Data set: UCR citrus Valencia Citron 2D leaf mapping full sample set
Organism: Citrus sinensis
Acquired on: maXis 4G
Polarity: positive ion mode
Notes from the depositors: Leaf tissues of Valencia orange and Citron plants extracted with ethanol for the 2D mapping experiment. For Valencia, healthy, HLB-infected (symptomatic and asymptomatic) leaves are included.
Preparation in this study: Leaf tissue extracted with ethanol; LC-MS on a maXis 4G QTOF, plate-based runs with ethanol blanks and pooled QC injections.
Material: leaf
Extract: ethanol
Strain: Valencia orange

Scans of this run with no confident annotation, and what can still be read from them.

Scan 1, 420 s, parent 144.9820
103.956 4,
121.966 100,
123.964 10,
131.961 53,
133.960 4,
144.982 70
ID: Likely inorganic or metal-containing ion. Confidence 0.80.

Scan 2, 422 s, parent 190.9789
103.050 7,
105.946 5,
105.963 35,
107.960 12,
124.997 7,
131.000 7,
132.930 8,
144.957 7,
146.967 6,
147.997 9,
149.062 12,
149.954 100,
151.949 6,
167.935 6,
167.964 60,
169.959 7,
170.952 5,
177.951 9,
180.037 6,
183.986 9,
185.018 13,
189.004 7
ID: Likely inorganic or metal-containing ion. Confidence 0.80.

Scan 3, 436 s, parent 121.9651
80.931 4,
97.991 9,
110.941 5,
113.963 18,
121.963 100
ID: Likely inorganic or metal-containing ion. Confidence 0.80.

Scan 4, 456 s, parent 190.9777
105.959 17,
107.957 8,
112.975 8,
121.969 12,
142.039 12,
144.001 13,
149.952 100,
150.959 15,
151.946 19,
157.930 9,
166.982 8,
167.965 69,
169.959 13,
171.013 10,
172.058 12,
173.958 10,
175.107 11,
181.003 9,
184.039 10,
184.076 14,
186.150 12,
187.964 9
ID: Likely inorganic or metal-containing ion. This scan alone may not settle the call. Confidence 0.78.

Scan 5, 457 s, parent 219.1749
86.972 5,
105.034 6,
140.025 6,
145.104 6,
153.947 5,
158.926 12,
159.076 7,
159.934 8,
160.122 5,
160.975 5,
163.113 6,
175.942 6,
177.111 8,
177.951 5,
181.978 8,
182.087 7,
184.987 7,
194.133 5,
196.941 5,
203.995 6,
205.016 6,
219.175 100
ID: Best ion formula, uncertain: C15H23O+. This scan alone may not settle the call.

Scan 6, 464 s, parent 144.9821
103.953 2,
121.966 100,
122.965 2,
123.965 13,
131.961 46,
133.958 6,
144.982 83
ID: Likely inorganic or metal-containing ion. Confidence 0.80.

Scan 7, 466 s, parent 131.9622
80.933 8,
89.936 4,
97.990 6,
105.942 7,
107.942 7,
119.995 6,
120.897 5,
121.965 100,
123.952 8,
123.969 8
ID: Likely inorganic or metal-containing ion. This scan alone may not settle the call. Confidence 0.75.

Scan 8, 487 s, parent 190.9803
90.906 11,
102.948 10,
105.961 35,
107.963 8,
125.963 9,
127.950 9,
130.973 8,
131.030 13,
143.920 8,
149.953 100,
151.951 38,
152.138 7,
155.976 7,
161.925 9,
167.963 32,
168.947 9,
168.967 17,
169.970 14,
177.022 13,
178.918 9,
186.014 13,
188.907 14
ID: Likely inorganic or metal-containing ion. This scan alone may not settle the call. Confidence 0.73.

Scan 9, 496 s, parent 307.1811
105.070 1,
117.073 1,
131.083 3,
132.087 1,
146.109 3,
147.052 6,
147.108 1,
161.109 2,
161.132 34 = C12H17+,
162.113 1,
162.135 5,
200.856 1,
211.064 1,
216.878 1,
231.935 1,
237.003 1,
307.182 100 = C20H23N2O+ (precursor)
ID: Ion formula C20H23N2O+; adduct and structure open. This scan alone may not settle the call. Confidence 0.98.

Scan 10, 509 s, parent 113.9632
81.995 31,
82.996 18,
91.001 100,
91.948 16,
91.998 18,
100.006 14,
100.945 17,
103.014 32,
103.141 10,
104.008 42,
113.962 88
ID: Likely inorganic or metal-containing ion. This scan alone may not settle the call. Confidence 0.52.

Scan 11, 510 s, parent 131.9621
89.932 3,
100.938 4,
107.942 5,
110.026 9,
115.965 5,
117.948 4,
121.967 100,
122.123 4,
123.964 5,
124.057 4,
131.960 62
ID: Likely inorganic or metal-containing ion. Confidence 0.80.

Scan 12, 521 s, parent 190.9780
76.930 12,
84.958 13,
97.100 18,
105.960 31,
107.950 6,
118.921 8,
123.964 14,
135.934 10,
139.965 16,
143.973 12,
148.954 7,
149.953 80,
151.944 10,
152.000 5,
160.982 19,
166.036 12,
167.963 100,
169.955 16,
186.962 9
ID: Likely inorganic or metal-containing ion. This scan alone may not settle the call. Confidence 0.76.

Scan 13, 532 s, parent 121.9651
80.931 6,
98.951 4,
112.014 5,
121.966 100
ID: Likely inorganic or metal-containing ion. This scan alone may not settle the call. Confidence 0.77.

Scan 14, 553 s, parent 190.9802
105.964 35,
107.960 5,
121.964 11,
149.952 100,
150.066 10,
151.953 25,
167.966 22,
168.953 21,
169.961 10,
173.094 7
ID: Likely inorganic or metal-containing ion. Confidence 0.80.

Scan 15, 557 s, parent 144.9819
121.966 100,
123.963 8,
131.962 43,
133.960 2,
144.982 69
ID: Likely inorganic or metal-containing ion. Confidence 0.80.

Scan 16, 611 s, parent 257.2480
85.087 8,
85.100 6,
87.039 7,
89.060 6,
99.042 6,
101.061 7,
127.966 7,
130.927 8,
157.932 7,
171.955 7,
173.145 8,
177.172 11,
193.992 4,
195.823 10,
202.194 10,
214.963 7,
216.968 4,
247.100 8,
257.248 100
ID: Best ion formula, uncertain: C16H33O2+. This scan alone may not settle the call.

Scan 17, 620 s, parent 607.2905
384.008 2,
391.175 2 = C22H23N4O3+,
403.179 3,
417.211 4 = C21H29N4O5+,
419.190 3,
431.229 2,
432.199 4,
432.234 3 = C31H30NO+,
433.209 6 = C26H29N2O4+,
445.231 4,
446.208 4,
447.231 8 = C32H31O2+,
448.222 6,
460.222 6,
519.239 8 = C32H31N4O3+ loss of C4H8O2,
520.237 5,
533.258 15 = C33H33N4O3+ loss of C3H6O2,
534.259 6,
535.271 8 = C33H35N4O3+ loss of C3H4O2,
536.126 2,
536.274 3,
607.293 100 = C36H39N4O5+ (precursor)
ID: Best ion formula, uncertain: C36H39N4O5+. This scan alone may not settle the call. Confidence 0.77.
Ranked candidates for C36H38N4O5 [M+H]+: C=CC1=C(C)C2=NC1=CC1=NC(=CC3=NC(=Cc4[nH]c(c(=C(C)O)c4C)=C2)C(C)=C3CCC(=O)OC)C(CCC(=O)OC)=C1C, p=0.15; C=CC1=C(C)C2=NC1=Cc1[nH]c(c(=C(C)O)c1C)=CC1=NC(=CC3=NC(=C2)C(C)=C3CCC(=O)OC)C(CCC(=O)OC)=C1C, p=0.13; C=Cc1c(C)c2cc3[nH]c(c(C)c3C=C)c(=O)c3nc(cc4[nH]c(cc1[nH]2)c(C)c4CCC(=O)OC)C(CCC(=O)OC)=C3C, p=0.08; C=Cc1c(C)c2cc3nc(cc4[nH]c(cc5nc(cc1[nH]2)C1(C)OC51C=C)c(C)c4CCC(=O)OC)C(CCC(=O)OC)=C3C, p=0.07; C=CC1=C(C)C2=NC1=CC1=C(O)C(C)(C=C)C(=CC3=NC(=CC4=NC(=C2)C(C)=C4CCC(=O)OC)C(CCC(=O)OC)=C3C)N1, p=0.04; not listed, p=0.53

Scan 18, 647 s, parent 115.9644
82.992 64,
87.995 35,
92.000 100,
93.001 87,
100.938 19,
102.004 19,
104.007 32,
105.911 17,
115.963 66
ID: Likely inorganic or metal-containing ion. This scan alone may not settle the call. Confidence 0.66.

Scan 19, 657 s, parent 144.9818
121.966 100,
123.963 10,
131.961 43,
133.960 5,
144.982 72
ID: Likely inorganic or metal-containing ion. Confidence 0.80.

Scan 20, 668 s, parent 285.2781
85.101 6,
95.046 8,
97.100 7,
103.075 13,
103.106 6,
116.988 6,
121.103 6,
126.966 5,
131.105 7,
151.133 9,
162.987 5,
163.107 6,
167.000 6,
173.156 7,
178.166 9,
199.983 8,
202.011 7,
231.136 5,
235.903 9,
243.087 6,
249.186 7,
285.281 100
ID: Formula: undetermined. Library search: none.

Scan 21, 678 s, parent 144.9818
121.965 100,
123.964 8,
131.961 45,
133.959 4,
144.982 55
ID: Likely inorganic or metal-containing ion. Confidence 0.80.

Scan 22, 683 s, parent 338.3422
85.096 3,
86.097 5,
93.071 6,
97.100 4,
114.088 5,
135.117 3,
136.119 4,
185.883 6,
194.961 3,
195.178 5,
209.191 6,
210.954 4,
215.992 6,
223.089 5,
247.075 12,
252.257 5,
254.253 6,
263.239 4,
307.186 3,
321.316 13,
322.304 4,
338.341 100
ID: Best ion formula, uncertain: C22H44NO+.
